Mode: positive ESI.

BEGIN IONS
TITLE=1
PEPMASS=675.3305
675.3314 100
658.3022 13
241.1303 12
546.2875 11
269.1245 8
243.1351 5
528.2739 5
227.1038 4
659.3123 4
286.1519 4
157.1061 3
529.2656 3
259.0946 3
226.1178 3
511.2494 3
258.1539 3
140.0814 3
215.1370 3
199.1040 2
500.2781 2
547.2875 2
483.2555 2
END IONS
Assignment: C27H47N8O12+; most likely C27H46N8O12 as [M+H]+. No structure assigned. Likely class: Polypeptides. Estimated probability 0.87. Retention time: 130 s.
Peaks:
  675.3314 precursor
  659.3123 C27H45N7O12+•
  658.3022 C27H44N7O12+ loss of NH3
  243.1351 C12H15N6+
  227.1038 C11H11N6+
  226.1178 C10H16N3O3+
  140.0814 C6H10N3O+
Ranked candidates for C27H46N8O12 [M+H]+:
  CC(C)CC(NC(=O)C(CCC(=O)O)NC(=O)C(N)CCCN=C(N)N)C(=O)NC(CCC(=O)O)C(=O)NC(CCC(=O)O)C(=O)O, p=16%
  CCC(C)C(NC(=O)C(CCC(=O)O)NC(=O)C(N)CCCNC(=N)N)C(=O)NC(CCC(=O)O)C(=O)NC(CCC(=O)O)C(=O)O (in silico), p=5%
  none of these, p=79%

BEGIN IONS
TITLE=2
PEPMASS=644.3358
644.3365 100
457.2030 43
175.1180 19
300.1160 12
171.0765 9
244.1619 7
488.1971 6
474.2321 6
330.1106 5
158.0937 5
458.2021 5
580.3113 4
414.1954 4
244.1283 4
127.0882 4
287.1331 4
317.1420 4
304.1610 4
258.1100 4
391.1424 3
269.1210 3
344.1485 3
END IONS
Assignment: C26H46N9O10+; most likely C26H45N9O10 as [M+H]+. No structure assigned. Estimated probability 0.79. Retention time: 139 s.
Peaks:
  644.3365 precursor
  488.1971 C19H30N5O10+
  175.1180 C6H15N4O2+
  171.0765 C7H11N2O3+

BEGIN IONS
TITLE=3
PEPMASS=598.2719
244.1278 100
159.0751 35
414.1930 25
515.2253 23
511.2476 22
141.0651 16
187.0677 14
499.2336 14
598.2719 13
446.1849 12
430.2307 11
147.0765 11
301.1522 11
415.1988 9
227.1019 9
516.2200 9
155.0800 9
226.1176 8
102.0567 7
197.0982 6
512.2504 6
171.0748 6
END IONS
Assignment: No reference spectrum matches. Formula: undetermined. Small ions: 159.0751 C6H11N2O3+, 141.0651 C6H9N2O2+. Retention time: 133 s.

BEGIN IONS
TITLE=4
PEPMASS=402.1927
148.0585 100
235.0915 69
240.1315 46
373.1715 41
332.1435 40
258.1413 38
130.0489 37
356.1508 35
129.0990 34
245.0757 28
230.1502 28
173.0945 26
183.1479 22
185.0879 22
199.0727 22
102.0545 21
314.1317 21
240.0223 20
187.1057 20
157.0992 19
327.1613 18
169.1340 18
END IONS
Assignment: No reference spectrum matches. Formula: undetermined. Precursor loses C2H6O to 356.1508, C2H5NO2 to 327.1613. Small ions: 169.1340 C9H17N2O+, 130.0489 C5H8NO3+, 102.0545 C4H8NO2+. Retention time: 159 s.

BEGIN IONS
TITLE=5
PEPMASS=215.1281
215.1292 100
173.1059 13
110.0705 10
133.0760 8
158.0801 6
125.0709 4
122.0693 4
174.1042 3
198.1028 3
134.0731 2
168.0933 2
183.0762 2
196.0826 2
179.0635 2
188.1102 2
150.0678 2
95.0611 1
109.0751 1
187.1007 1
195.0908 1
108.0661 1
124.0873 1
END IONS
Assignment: Composition C12H15N4+; not identified further. This scan alone may not settle the call. Retention time: 162 s.

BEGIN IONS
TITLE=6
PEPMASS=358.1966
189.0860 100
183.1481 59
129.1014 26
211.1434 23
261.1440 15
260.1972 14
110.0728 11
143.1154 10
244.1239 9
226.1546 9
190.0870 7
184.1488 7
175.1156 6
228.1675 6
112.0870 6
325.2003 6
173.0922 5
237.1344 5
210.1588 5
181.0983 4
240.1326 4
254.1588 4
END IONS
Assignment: Tentatively Pro-Ile-Glu, CCC(C)C(NC(=O)C1CCCN1)C(=O)NC(CCC(=O)O)C(=O)O or a related isomer (C16H27N3O6, [M+H]+). Estimated probability 0.50. Retention time: 144 s.
Peaks:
  261.1440 C11H21N2O5+ loss of C5H7NO
  254.1588 C10H24NO6+
  240.1326 C11H18N3O3+
  226.1546 C11H20N3O2+
  211.1434 C11H19N2O2+
  210.1588 C11H20N3O+
  189.0860 C7H13N2O4+
  183.1481 C10H19N2O+
  173.0922 C7H13N2O3+
  129.1014 C6H13N2O+
  112.0870 C5H10N3+

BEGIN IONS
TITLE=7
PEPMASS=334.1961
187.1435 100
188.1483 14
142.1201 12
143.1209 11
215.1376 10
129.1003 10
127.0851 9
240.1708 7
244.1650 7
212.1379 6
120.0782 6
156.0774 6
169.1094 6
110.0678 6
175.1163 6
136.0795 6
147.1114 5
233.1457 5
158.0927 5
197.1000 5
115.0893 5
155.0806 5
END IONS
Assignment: C14H28N3O6+; most likely C14H27N3O6 as [M+H]+. No structure assigned. Estimated probability 0.90. Retention time: 131 s.
Peaks:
  244.1650 C11H22N3O3+ loss of C3H6O3
  240.1708 C12H22N3O2+ loss of C2H6O4
  215.1376 C10H19N2O3+
  212.1379 C10H18N3O2+
  187.1435 C9H19N2O2+
  158.0927 C6H12N3O2+
  155.0806 C7H11N2O2+
  147.1114 C6H15N2O2+
  127.0851 C6H11N2O+

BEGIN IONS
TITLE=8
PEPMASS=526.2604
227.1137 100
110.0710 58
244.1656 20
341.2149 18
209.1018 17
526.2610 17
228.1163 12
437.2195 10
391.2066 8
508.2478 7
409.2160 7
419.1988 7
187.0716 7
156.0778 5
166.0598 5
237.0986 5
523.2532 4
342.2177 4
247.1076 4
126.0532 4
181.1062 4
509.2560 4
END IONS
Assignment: Tentatively CC(C)CC(NC(=O)CNC(=O)C(N)CCC(=O)O)C(=O)NC(Cc1cnc[nH]1)C(=O)NC(C)C(=O)O or a related isomer (C22H35N7O8, [M+H]+). Likely class: Polypeptides. Estimated probability 0.52. Retention time: 154 s.
Peaks:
  526.2610 precursor
  508.2478 C22H34N7O7+ loss of H2O
  437.2195 C15H31N7O8+•
  409.2160 C18H29N6O5+
  247.1076 C13H15N2O3+
  244.1656 C11H22N3O3+
  227.1137 C9H15N4O3+
  166.0598 C7H8N3O2+
  110.0710 C5H8N3+
Ranked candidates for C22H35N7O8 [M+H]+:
  CC(C)CC(NC(=O)CNC(=O)C(N)CCC(=O)O)C(=O)NC(Cc1cnc[nH]1)C(=O)NC(C)C(=O)O, p=24%
  CCC(C)C(NC(=O)CNC(=O)C(N)CCC(=O)O)C(=O)NC(Cc1cnc[nH]1)C(=O)NC(C)C(=O)O (in silico), p=3%
  none of these, p=73%

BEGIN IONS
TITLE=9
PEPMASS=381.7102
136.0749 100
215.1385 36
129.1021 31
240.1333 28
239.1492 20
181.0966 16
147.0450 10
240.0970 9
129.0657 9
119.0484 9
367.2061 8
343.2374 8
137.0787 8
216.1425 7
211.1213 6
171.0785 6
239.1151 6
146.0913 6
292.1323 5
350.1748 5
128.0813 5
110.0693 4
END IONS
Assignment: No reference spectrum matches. Formula: undetermined. Small ions: 146.0913 C5H12N3O2+, 129.1021 C6H13N2O+. Retention time: 146 s.

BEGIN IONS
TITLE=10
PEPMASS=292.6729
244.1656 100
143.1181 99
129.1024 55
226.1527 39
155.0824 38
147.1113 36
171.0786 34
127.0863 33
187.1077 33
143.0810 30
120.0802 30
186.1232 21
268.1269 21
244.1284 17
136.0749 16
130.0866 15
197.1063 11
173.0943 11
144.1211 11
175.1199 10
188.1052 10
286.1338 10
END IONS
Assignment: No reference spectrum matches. Formula: undetermined. Retention time: 149 s.

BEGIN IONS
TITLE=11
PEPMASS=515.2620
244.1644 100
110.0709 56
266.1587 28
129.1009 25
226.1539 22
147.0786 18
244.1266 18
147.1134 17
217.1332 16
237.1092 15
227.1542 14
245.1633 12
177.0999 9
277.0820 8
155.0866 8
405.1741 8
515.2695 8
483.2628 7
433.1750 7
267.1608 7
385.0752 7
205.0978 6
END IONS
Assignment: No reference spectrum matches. Formula: undetermined. Retention time: 160 s.

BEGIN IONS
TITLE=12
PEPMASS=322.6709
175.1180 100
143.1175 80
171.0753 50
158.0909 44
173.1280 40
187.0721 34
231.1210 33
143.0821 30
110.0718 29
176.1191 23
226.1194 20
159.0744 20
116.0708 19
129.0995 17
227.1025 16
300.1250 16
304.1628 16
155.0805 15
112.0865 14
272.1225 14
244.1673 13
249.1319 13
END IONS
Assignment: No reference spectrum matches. Formula: undetermined. Small ions: 116.0708 C5H10NO2+. Retention time: 131 s.

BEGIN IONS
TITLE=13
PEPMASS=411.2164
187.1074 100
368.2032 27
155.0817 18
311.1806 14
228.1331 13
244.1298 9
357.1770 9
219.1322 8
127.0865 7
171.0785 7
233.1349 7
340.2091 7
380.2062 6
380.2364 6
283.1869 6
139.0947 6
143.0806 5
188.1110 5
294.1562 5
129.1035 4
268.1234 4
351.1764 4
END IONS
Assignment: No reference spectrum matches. Formula: undetermined. Small ions: 143.0806 C6H11N2O2+, 127.0865 C6H11N2O+. Retention time: 142 s.

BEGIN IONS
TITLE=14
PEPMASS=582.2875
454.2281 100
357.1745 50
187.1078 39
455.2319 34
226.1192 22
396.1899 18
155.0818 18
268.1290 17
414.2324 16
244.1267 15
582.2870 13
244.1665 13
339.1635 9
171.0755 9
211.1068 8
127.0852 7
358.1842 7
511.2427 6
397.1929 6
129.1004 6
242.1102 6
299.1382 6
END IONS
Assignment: C25H40N7O9+; most likely C25H39N7O9 as [M+H]+. No structure assigned. Estimated probability 0.75. Retention time: 145 s.
Peaks:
  582.2870 precursor
  454.2281 C20H32N5O7+
  414.2324 C18H32N5O6+
  396.1899 C22H26N3O4+
  357.1745 C15H25N4O6+
  299.1382 C17H19N2O3+
  211.1068 C10H15N2O3+
  187.1078 C8H15N2O3+
  171.0755 C7H11N2O3+
  155.0818 C7H11N2O2+
  127.0852 C6H11N2O+
Ranked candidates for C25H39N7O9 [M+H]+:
  CC(N)C(=O)NCC(=O)N1CCCC1C(=O)N1CC(O)CC1C(=O)NCC(=O)N1CCCC1C(=O)NC(C)C(=O)O (in silico), p=16%
  none of these, p=84%

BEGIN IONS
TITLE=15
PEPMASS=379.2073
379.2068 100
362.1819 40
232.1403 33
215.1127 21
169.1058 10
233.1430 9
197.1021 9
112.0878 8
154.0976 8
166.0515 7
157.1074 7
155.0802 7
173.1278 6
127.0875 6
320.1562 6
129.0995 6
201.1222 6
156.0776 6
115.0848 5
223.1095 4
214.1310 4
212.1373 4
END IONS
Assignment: Tentatively Arg-Gly-Phe, NC(N)=NCCCC(N)C(=O)NCC(=O)NC(Cc1ccccc1)C(=O)O or a related isomer (C17H26N6O4, [M+H]+). Likely class: Polypeptides. Estimated probability 0.70. Retention time: 138 s.
Peaks:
  379.2068 precursor
  362.1819 C17H24N5O4+ loss of NH3
  320.1562 C14H20N6O3+•
  232.1403 C8H18N5O3+
  215.1127 C8H15N4O3+
  201.1222 C9H17N2O3+
  197.1021 C8H13N4O2+
  173.1278 C8H17N2O2+
  166.0515 C11H6N2+•
  157.1074 C6H13N4O+
  155.0802 C7H11N2O2+
  154.0976 C7H12N3O+
Ranked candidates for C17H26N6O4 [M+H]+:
  Arg-Gly-Phe, NC(N)=NCCCC(N)C(=O)NCC(=O)NC(Cc1ccccc1)C(=O)O, p=70%
  none of these, p=30%

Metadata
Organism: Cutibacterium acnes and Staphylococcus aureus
Acquired on: maXis
Setting: anaerobic culture
Medium: BHI liquid medium
Treatment: coculture
Method: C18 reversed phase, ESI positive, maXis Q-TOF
Strain: KPA171202 and JE2
Material: culture supernatant XAD16 extract
Title: C.acnes and S.aureus BHI coculture Pos XAD
Keywords: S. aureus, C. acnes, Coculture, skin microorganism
